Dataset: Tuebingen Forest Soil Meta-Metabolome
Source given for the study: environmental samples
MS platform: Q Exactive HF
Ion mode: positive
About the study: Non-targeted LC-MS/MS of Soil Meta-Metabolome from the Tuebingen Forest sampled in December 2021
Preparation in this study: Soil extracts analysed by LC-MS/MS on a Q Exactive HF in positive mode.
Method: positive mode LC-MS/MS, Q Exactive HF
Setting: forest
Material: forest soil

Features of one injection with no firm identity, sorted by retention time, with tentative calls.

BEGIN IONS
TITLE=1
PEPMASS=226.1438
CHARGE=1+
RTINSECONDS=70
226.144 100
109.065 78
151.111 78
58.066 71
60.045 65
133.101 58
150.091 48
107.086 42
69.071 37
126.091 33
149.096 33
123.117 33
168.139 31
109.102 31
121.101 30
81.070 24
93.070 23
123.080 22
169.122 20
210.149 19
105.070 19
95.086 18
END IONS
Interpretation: Neutral losses: C2H5NO2 to 151.111. Fragment formulas: 151.111 C10H15O+, 109.065 C7H9O+, 58.066 C3H8N+. Ion formula probably C12H20NO3+. Confidence 0.79.

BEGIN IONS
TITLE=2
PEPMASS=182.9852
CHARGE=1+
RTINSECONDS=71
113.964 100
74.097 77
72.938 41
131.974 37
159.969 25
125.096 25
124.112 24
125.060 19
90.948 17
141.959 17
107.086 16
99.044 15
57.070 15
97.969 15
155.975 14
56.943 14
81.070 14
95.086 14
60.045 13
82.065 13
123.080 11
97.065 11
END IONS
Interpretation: Reads as iron adduct ion (FeC5H7N2O2+). A better scan would help confirm this. Confidence 0.92.

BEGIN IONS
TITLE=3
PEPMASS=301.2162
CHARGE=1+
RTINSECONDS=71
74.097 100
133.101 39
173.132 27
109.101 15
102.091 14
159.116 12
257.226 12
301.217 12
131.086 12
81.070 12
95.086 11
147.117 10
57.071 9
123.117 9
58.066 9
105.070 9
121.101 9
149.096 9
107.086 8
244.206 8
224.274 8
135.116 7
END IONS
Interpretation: Neutral losses: CO2 to 257.226. Fragment formulas: 257.226 C19H29+, 109.101 C8H13+, 105.070 C8H9+, 95.086 C7H11+, 81.070 C6H9+, 57.071 C4H9+. The ion is C20H29O2+. Confidence 1.00.

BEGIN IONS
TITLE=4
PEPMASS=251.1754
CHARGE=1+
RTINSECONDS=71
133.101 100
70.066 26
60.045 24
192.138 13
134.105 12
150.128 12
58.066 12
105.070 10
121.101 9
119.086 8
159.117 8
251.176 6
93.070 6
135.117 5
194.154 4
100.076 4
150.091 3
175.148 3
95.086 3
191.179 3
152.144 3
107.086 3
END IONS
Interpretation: Peaks explained: 192.138 C12H18NO+, 70.066 C4H8N+, 60.045 C2H6NO+. Likely formula C14H22N2O2 ([M+H]+, ion C14H23N2O2+). Confidence 0.82.
Structure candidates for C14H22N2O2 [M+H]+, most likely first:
  N-(6-acetamidocyclodeca-3,8-dien-1-yl)acetamide, CC(=O)NC1CC=CCC(NC(C)=O)CC=CC1: 6%
  N-(3-acetamido-1-adamantyl)acetamide, CC(=O)NC12CC3CC(C1)CC(NC(C)=O)(C3)C2: 5%
  something else: 89%

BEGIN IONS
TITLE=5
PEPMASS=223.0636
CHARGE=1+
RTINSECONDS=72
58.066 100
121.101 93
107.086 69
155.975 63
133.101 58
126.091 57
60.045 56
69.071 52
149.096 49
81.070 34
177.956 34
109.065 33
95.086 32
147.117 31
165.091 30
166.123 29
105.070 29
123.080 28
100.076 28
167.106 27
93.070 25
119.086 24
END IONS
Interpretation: Likely inorganic or metal-containing ion. A better scan would help confirm this. Confidence 0.78.

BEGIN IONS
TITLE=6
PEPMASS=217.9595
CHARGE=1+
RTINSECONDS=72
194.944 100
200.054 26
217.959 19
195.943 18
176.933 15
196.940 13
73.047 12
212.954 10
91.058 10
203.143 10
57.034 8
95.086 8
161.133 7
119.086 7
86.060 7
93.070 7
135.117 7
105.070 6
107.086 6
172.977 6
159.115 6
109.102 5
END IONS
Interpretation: Likely inorganic or metal-containing ion. A better scan would help confirm this. Confidence 0.78.

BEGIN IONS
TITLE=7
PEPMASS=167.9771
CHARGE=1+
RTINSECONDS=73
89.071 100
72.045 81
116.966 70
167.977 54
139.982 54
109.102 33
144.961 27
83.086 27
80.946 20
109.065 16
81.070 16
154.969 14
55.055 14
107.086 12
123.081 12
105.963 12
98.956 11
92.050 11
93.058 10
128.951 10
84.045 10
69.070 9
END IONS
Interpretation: Neutral losses: CO to 139.982. No confident formula. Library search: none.

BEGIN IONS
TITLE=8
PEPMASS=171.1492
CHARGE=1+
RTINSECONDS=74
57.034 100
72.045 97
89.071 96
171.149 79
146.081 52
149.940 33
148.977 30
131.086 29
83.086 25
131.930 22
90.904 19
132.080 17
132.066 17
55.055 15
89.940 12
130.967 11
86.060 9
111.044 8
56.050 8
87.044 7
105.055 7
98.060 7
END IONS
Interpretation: Fragment formulas: 72.045 C3H6NO+, 57.034 C3H5O+. Likely formula C9H18N2O ([M+H]+, ion C9H19N2O+). Confidence 0.81.

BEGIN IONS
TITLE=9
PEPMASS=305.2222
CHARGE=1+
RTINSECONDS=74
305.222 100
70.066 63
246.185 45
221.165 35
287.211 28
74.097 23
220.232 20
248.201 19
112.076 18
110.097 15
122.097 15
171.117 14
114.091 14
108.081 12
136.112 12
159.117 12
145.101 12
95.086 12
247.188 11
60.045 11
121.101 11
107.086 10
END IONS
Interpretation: Neutral losses: H2O to 287.211. Fragments: 287.211 C18H27N2O+, 248.201 C16H26NO+, 246.185 C16H24NO+, 221.165 C13H21N2O+, 74.097 C4H12N+, 70.066 C4H8N+. Ion formula probably C18H29N2O2+. Confidence 0.77.

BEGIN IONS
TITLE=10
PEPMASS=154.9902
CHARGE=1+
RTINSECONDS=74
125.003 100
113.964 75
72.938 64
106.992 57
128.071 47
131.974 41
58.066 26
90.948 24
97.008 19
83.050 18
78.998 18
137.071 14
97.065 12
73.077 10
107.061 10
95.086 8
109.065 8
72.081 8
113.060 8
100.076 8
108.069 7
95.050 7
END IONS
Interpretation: Reads as iron adduct ion (FeC4H7N2O+). Confidence 0.90.

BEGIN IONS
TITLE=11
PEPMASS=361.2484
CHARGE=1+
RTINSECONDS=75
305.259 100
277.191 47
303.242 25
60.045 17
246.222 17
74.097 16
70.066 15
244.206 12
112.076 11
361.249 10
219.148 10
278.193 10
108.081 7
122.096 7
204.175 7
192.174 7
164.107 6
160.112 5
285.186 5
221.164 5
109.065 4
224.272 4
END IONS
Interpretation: Main product ions: 305.259 C19H33N2O+, 277.191 C16H25N2O2+, 246.222 C17H28N+, 60.045 C2H6NO+. Ion formula probably C21H33N2O3+. Confidence 0.64.

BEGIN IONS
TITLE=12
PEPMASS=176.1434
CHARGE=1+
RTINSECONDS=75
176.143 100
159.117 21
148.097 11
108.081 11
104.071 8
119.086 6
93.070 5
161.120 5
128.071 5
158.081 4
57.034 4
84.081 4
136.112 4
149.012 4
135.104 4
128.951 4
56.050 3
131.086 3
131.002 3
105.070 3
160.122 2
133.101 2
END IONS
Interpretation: Neutral losses: C5H8 to 108.081. The ion is C12H18N+. A better scan would help confirm this. Confidence 0.97.

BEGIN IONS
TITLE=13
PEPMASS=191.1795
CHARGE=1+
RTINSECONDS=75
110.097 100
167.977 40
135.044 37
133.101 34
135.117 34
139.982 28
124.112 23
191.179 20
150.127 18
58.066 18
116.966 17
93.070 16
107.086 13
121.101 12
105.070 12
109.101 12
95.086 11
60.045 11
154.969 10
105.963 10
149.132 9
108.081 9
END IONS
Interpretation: Ion formula probably C14H23+. A better scan would help confirm this. Some main peaks are unassigned, so the spectrum may be mixed.

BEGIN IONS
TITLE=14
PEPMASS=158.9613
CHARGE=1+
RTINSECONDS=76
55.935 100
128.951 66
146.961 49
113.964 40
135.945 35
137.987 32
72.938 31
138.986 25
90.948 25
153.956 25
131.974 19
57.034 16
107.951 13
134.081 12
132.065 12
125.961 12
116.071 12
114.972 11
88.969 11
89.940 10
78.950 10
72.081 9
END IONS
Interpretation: Likely inorganic or metal-containing ion. Confidence 0.80.

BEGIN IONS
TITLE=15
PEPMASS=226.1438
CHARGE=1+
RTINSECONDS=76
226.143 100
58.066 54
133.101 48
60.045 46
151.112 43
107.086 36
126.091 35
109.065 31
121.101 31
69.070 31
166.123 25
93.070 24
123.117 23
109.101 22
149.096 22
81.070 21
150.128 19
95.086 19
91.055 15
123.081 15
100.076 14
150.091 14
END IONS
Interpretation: Neutral losses: C2H4O2 to 166.123, C2H5NO2 to 151.112. Fragment formulas: 151.112 C10H15O+, 126.091 C7H12NO+, 109.065 C7H9O+, 107.086 C8H11+, 60.045 C2H6NO+, 58.066 C3H8N+. Ion formula probably C12H20NO3+. Confidence 0.79.

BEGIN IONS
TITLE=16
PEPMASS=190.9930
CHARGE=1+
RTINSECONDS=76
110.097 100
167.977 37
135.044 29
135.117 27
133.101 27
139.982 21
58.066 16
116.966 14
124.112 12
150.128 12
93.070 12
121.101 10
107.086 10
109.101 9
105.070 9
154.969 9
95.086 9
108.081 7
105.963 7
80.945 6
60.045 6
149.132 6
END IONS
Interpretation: Likely inorganic or metal-containing ion. Confidence 0.80.

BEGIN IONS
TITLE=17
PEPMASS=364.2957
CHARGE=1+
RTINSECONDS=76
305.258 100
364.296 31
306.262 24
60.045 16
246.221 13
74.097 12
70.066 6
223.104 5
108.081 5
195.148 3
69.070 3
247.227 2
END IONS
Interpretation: Tentative formulas, best first: C21H38N3O2+ (49% of fragment height). Top candidate: [M+H]+ of C21H37N3O2. If C21H38N3O2+: main product ions: 305.258 C19H33N2O+, 60.045 C2H6NO+. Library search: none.

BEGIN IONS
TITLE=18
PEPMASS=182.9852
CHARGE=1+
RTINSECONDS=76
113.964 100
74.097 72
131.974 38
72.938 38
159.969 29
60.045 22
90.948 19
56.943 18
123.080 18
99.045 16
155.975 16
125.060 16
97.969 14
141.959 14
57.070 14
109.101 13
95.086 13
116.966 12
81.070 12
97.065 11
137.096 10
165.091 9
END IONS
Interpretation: Likely inorganic or metal-containing ion. Confidence 0.80.

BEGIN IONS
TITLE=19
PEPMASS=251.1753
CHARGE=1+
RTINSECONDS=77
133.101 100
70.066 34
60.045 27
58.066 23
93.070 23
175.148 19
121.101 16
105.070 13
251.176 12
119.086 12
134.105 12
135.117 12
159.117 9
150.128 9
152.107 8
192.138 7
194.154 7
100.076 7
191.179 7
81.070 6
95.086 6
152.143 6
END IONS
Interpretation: Assigned ions: 93.070 C7H9+, 70.066 C4H8N+, 60.045 C2H6NO+, 58.066 C3H8N+. Likely formula C14H22N2O2 ([M+H]+, ion C14H23N2O2+). Confidence 0.82.
Structure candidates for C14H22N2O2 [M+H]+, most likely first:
  N-(6-acetamidocyclodeca-3,8-dien-1-yl)acetamide, CC(=O)NC1CC=CCC(NC(C)=O)CC=CC1: 6%
  N-(3-acetamido-1-adamantyl)acetamide, CC(=O)NC12CC3CC(C1)CC(NC(C)=O)(C3)C2: 5%
  something else: 89%

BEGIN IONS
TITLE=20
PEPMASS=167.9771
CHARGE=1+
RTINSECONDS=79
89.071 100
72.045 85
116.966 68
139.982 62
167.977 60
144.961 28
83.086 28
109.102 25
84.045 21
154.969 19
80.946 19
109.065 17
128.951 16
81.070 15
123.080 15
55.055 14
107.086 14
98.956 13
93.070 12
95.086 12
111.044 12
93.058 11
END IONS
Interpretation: Neutral losses: CO to 139.982. No confident formula. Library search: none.

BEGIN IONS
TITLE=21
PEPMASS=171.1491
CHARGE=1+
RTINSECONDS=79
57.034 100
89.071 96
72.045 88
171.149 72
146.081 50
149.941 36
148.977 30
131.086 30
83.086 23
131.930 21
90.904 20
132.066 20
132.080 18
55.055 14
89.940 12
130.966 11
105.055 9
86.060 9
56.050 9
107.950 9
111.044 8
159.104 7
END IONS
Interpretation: Peaks explained: 89.071 C3H9N2O+, 57.034 C3H5O+. Likely formula C9H18N2O ([M+H]+, ion C9H19N2O+). Confidence 0.81.

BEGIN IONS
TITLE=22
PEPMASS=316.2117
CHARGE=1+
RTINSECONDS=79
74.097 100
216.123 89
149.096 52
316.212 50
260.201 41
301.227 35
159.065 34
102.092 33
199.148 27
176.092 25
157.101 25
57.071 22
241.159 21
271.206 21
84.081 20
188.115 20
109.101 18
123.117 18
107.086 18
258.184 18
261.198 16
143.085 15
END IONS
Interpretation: Peaks explained: 216.123 C10H18NO4+, 149.096 C10H13O+, 74.097 C4H12N+. Ion formula probably C16H30NO5+. Confidence 0.65.
Structure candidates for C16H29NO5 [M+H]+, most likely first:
  COC(=O)CCC(=O)OCCN1C(C)(C)CC(O)CC1(C)C: 38%
  something else: 62%
